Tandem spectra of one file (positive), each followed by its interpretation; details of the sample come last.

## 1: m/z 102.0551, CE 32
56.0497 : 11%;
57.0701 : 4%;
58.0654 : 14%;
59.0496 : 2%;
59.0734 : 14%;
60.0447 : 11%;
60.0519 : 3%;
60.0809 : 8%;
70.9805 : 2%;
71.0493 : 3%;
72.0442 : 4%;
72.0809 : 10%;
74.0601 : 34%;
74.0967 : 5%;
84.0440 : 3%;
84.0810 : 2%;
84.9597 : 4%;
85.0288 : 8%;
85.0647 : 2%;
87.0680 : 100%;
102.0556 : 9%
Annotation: C4H8NO2+; most likely C4H7NO2 as [M+H]+. No structure assigned. The spectrum may be mixed. Eluted at 885 s.

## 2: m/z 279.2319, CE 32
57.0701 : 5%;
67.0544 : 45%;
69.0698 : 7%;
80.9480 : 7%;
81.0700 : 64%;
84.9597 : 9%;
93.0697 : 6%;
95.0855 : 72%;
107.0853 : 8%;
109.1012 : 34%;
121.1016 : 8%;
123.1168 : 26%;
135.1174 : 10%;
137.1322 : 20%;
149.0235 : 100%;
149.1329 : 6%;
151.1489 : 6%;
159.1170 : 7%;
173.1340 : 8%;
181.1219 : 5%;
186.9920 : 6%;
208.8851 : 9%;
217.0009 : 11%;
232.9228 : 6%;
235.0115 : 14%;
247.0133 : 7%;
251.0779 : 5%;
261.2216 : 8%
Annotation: By mass alone: 151.1489 C11H19+, 149.1329 C11H17+, 137.1322 C10H17+, 135.1174 C10H15+, 123.1168 C9H15+, 121.1016 C9H13+, 109.1012 C8H13+, 107.0853 C8H11+, 95.0855 C7H11+, 93.0697 C7H9+, 81.0700 C6H9+, 69.0698 C5H9+, 67.0544 C5H7+, 57.0701 C4H9+. No formula scored well. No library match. The spectrum may be mixed. Eluted at 888 s.

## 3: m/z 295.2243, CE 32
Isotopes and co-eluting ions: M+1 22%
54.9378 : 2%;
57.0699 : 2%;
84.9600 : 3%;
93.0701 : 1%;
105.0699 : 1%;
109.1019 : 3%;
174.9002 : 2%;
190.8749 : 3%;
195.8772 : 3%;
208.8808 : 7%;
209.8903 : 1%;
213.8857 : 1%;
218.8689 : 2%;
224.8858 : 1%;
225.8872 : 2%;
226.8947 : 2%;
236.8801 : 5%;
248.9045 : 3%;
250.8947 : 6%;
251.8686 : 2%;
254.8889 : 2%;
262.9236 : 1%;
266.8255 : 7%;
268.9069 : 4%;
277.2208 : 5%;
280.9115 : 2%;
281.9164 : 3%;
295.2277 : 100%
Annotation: By mass alone: 93.0701 C7H9+, 57.0699 C4H9+. No formula scored well. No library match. Eluted at 881 s.

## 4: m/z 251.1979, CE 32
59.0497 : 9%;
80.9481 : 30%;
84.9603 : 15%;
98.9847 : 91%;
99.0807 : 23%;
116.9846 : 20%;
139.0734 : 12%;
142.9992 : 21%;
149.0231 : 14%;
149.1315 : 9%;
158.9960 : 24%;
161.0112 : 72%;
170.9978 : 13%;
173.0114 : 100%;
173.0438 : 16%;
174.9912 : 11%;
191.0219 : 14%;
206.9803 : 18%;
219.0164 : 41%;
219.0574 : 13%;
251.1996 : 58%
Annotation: By mass alone: 99.0807 C6H11O+, 59.0497 C3H7O+. No formula scored well. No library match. The spectrum may be mixed. Eluted at 884 s.

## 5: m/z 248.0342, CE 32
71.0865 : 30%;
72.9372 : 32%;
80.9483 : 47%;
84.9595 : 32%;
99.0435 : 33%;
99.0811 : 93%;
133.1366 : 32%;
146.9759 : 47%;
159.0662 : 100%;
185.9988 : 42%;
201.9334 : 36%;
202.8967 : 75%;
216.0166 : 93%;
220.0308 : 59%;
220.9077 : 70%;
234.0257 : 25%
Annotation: Reads as inorganic or metal-containing ion. Eluted at 880 s.

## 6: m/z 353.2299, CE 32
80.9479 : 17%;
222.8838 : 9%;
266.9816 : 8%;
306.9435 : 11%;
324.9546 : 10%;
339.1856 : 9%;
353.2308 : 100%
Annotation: Tentative composition C18H34NaO5+. This ion alone may not settle the call. The spectrum may be mixed. Eluted at 882 s.

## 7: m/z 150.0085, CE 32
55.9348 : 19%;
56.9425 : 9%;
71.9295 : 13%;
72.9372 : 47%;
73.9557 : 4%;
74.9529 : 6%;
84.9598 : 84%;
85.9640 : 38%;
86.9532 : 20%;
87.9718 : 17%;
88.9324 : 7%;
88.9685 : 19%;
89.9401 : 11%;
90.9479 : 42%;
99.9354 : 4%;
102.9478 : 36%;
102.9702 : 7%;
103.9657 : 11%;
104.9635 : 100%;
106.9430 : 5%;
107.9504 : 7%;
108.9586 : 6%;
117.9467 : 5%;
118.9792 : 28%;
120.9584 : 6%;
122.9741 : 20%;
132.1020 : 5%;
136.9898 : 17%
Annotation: Reads as inorganic or metal-containing ion. The spectrum may be mixed. Eluted at 885 s.

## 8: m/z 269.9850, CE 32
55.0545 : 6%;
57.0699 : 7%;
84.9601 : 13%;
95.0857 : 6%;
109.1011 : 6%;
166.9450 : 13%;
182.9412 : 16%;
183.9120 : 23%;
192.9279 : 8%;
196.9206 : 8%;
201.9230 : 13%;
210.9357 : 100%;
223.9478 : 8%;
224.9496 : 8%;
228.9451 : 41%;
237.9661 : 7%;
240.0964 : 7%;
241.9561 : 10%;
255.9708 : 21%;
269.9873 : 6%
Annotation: Reads as inorganic or metal-containing ion. The spectrum may be mixed. Eluted at 880 s.

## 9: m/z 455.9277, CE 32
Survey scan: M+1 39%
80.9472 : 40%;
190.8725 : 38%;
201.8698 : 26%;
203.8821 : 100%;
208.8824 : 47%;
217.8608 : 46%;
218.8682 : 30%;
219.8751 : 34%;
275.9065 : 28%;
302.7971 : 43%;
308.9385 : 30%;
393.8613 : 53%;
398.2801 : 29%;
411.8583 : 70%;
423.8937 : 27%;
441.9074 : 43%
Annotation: Reads as inorganic or metal-containing ion. Eluted at 881 s.

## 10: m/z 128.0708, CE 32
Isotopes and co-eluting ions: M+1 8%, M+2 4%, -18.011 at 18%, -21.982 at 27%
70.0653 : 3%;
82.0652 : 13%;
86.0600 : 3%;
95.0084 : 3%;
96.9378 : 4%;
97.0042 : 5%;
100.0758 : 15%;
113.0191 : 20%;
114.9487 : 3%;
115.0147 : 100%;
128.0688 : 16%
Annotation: Tentative composition C6H10NO2+. This spectrum alone may not be enough to confirm it. Much of the strong signal is not assigned to this ion. Eluted at 883 s.

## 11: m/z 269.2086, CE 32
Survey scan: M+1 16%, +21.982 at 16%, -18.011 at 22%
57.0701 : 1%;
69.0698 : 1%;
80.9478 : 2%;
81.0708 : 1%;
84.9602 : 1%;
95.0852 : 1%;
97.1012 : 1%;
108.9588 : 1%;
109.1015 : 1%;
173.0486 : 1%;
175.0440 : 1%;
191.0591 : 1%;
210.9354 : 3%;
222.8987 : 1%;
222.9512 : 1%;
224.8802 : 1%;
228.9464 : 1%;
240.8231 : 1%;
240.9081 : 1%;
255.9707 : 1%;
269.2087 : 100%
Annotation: By mass alone: 69.0698 C5H9+, 57.0701 C4H9+. No formula scored well. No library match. Eluted at 886 s.

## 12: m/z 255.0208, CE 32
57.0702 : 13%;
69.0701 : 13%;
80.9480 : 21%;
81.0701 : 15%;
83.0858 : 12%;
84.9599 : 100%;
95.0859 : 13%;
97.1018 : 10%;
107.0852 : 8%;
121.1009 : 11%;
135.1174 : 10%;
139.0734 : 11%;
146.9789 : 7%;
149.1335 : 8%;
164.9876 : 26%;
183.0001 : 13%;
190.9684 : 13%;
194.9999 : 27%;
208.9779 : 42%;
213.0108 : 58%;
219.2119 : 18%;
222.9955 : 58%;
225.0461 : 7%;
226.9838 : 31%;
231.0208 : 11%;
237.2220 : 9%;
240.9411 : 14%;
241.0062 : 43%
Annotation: Probably not a sample metabolite as such: calcium adduct ion, CaC6H15O6S+. The spectrum may be mixed. Eluted at 883 s.

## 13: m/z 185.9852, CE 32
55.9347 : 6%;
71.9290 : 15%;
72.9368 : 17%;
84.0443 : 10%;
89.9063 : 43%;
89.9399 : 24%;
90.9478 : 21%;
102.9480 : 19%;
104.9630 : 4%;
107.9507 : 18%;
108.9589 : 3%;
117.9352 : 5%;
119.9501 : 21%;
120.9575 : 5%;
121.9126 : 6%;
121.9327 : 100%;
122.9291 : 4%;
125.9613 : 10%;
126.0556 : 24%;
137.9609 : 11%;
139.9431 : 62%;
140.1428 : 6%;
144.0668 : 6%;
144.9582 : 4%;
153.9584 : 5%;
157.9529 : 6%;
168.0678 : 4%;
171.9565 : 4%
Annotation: Reads as inorganic or metal-containing ion. The spectrum may be mixed. Eluted at 882 s.

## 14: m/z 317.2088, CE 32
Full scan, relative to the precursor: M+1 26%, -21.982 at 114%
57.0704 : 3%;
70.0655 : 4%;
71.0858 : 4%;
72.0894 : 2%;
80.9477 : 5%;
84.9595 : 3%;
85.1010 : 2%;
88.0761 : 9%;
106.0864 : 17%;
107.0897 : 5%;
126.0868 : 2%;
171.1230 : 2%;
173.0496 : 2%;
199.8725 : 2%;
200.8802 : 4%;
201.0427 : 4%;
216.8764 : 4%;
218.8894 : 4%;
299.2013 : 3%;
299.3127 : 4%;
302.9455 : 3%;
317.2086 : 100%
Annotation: By mass alone: 106.0864 C4H12NO2+, 88.0761 C4H10NO+, 85.1010 C6H13+, 71.0858 C5H11+, 70.0655 C4H8N+, 57.0704 C4H9+. No formula scored well. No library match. Eluted at 886 s.

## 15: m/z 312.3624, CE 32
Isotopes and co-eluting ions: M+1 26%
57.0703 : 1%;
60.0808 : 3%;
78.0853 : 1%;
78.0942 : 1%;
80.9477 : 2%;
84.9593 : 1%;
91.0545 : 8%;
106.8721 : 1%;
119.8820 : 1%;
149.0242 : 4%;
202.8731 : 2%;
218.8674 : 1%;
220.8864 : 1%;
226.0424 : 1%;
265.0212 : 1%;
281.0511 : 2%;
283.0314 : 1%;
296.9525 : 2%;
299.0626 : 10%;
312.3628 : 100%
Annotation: By mass alone: 91.0545 C7H7+, 60.0808 C3H10N+, 57.0703 C4H9+. No formula scored well. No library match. Eluted at 883 s.

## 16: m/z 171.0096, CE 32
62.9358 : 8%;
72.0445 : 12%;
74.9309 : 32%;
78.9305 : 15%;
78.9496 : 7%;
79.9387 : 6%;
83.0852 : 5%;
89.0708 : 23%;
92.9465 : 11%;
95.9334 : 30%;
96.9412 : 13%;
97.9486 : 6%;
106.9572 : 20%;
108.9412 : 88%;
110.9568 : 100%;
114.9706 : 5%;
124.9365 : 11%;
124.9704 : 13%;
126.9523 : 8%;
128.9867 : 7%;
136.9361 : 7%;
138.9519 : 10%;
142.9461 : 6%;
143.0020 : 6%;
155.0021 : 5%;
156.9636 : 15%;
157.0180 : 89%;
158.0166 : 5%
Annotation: Reads as inorganic or metal-containing ion. The spectrum may be mixed. Eluted at 879 s.

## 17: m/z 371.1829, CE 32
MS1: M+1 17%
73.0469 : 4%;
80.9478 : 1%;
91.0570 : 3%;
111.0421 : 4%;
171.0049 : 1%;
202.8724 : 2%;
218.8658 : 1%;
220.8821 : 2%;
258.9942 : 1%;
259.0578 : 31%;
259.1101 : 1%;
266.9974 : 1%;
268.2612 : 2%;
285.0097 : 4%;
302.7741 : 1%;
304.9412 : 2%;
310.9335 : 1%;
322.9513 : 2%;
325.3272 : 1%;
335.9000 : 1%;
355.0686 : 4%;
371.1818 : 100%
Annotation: C20H28NaO5+; most likely C20H28O5 as [M+Na]+. No structure assigned. Eluted at 888 s.
Peaks: 111.0421: C4H8NaO2+ | 259.0578: C12H12NaO5+ | 371.1818: C20H28NaO5+ precursor

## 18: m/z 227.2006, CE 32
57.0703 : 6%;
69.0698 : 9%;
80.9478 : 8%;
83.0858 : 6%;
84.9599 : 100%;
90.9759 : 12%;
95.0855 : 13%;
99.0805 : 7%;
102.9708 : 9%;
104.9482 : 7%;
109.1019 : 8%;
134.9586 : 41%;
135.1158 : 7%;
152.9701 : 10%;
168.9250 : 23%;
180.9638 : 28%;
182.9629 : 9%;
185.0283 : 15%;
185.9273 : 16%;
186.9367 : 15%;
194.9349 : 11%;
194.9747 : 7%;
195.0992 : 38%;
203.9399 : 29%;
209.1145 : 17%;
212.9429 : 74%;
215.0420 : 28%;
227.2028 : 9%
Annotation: Tentative composition C14H27O2+. This scan alone may not settle the call. Much of the strong signal is not assigned to this ion. The spectrum may be mixed. Eluted at 887 s.

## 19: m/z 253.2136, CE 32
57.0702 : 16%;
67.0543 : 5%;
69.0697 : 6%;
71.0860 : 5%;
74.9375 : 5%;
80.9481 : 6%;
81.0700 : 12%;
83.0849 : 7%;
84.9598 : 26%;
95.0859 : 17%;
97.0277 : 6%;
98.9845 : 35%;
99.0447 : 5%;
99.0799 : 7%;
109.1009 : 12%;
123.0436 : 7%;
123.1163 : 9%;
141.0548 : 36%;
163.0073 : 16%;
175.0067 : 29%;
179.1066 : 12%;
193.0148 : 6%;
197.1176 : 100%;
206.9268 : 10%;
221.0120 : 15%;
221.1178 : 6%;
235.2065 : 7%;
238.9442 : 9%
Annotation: By mass alone: 71.0860 C5H11+, 57.0702 C4H9+. No formula scored well. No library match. The spectrum may be mixed. Eluted at 884 s.

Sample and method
Source: Homo sapiens
Acquired on: Thermo Q Exactive HF-X Orbitrap
Study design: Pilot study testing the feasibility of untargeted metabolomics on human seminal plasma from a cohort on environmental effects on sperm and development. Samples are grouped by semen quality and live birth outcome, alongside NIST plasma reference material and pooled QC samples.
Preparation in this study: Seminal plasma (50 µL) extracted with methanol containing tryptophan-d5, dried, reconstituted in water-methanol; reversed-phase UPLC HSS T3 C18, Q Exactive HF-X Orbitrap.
Material: seminal plasma
Birth outcome: Live birth
Clinical group: normal semen quality
Run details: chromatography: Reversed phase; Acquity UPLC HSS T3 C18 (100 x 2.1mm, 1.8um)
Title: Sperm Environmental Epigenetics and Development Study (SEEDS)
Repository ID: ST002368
